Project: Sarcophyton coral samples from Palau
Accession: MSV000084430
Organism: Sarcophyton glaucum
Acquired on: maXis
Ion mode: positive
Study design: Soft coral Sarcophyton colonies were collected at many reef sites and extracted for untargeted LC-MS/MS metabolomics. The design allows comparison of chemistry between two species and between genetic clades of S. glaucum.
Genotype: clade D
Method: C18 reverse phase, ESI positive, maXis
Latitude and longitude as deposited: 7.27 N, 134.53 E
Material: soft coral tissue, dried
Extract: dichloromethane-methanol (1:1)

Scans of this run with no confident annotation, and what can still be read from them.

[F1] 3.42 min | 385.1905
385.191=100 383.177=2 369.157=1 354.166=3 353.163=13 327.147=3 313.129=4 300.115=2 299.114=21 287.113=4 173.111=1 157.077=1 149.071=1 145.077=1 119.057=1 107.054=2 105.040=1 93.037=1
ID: Losses from the precursor: CH4O to 353.163.

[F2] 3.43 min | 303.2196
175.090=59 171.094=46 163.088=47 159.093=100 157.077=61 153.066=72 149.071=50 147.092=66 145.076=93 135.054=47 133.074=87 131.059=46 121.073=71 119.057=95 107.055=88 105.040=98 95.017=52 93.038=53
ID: Unassigned.

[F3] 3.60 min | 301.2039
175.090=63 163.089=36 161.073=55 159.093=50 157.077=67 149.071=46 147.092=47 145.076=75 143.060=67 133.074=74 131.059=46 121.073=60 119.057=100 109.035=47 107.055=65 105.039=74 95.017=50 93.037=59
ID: No annotation.

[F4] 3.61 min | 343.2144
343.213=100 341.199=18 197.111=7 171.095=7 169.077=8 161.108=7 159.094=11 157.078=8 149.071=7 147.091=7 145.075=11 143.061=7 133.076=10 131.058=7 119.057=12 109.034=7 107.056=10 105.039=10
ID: Low-mass fragments fit 161.108 C10H13N2+.

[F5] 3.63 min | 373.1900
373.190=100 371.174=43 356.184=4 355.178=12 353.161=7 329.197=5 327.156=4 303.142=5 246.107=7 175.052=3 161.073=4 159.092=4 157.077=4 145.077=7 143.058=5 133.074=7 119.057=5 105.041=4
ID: Losses from the precursor: H2O to 355.178.

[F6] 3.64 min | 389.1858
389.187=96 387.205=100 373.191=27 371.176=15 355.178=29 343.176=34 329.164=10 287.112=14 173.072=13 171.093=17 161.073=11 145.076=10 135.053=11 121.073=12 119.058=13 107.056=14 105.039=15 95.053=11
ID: Losses from the precursor: C2H4O2 to 329.164.

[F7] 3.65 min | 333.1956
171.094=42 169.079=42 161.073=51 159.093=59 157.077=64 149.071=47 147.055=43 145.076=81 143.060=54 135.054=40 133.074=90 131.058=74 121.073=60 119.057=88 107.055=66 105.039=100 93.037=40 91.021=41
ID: Unassigned.

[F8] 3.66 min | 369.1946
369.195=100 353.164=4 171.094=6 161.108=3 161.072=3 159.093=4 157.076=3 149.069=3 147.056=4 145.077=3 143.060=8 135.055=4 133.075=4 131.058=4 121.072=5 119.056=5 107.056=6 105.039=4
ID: Unknown.

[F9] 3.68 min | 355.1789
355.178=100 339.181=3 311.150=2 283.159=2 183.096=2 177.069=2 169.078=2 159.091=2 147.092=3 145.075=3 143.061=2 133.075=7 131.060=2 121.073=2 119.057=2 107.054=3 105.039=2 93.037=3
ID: No confident match or formula.

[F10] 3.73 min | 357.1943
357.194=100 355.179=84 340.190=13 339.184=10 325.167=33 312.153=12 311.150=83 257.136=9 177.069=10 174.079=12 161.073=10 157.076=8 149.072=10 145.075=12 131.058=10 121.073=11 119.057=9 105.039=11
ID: Losses from the precursor: H2O to 339.184, CH4O to 325.167.

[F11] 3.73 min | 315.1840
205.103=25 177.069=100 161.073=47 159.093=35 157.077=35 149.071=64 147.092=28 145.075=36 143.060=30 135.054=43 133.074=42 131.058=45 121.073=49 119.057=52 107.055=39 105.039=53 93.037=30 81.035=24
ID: No confident match or formula.

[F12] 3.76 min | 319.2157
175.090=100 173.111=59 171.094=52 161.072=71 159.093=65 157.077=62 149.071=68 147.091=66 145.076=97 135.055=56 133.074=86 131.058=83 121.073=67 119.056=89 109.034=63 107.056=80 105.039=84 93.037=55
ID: No annotation.

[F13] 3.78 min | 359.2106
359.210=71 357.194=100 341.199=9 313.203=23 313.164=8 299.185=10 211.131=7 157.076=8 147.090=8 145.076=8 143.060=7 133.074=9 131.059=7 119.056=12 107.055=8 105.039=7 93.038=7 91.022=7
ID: Unknown.

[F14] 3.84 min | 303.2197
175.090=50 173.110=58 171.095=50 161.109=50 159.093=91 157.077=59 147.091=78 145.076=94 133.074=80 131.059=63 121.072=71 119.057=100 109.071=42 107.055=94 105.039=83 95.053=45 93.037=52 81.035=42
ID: Not annotated.

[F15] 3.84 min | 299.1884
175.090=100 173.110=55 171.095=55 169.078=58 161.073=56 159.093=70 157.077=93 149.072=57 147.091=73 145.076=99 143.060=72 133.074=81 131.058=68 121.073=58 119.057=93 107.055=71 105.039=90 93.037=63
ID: Not annotated.
